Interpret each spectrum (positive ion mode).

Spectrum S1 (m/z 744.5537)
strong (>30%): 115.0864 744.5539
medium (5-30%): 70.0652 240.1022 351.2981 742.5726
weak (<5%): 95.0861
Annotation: Tentative composition C47H71N5NaO+. This scan alone may not settle the call. RT 19.7 min.
Peak formulas, by exact mass: 70.0652 C4H8N+ | 95.0861 C7H11+ | 115.0864 C5H11N2O+ | 744.5539 precursor

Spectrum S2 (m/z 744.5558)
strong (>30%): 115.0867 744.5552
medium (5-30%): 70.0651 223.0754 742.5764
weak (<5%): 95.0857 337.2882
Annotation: Tentative composition C47H71N5NaO+. This scan alone may not settle the call. RT 19.7 min.
Peak formulas, by exact mass: 70.0651 C4H8N+ | 95.0857 C7H11+ | 115.0867 C5H11N2O+ | 744.5552 precursor

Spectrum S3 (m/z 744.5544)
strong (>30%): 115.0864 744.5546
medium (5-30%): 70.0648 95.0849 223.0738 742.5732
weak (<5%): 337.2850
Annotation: Tentative composition C47H71N5NaO+. This scan alone may not settle the call. RT 19.7 min.
Peak formulas, by exact mass: 70.0648 C4H8N+ | 95.0849 C7H11+ | 115.0864 C5H11N2O+ | 744.5546 precursor

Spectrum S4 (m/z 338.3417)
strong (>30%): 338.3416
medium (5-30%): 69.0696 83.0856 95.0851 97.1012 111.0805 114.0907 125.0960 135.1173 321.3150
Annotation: Likely formula C22H43NO ([M+H]+, ion C22H44NO+). RT 19.4 min.
Peak formulas, by exact mass: 69.0696 C5H9+ | 83.0856 C6H11+ | 95.0851 C7H11+ | 97.1012 C7H13+ | 111.0805 C7H11O+ | 114.0907 C6H12NO+ | 125.0960 C8H13O+ | 135.1173 C10H15+ | 321.3150 C22H41O+ (loss of NH3) | 338.3416 precursor

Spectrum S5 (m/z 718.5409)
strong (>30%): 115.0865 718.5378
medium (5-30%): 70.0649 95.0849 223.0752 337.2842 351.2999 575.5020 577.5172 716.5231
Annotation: Ion formula C39H77NO8P+; adduct and structure open. This scan alone may not settle the call. RT 19.6 min.

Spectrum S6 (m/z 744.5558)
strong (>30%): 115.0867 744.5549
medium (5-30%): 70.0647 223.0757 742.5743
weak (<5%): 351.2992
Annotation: Tentative composition C47H71N5NaO+. This scan alone may not settle the call. RT 19.7 min.
Peak formulas, by exact mass: 70.0647 C4H8N+ | 115.0867 C5H11N2O+ | 744.5549 precursor

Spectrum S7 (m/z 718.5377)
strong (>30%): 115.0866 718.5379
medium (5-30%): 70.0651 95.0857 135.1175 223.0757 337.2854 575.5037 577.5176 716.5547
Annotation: Ion formula C39H77NO8P+; adduct and structure open. This scan alone may not settle the call. Some main peaks are unassigned, so the spectrum may be mixed. RT 19.6 min.

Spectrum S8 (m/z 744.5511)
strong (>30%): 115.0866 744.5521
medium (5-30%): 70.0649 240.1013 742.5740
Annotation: Tentative composition C47H71N5NaO+. RT 19.7 min.
Peak formulas, by exact mass: 70.0649 C4H8N+ | 115.0866 C5H11N2O+ | 744.5521 precursor

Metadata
Source: Vibrio
Instrument: impact II
Study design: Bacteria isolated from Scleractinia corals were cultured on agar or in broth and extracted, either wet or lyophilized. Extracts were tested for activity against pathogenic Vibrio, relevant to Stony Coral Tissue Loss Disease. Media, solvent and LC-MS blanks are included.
Medium: agar
Strain: Ofav2-48
Extract: Wet
Study: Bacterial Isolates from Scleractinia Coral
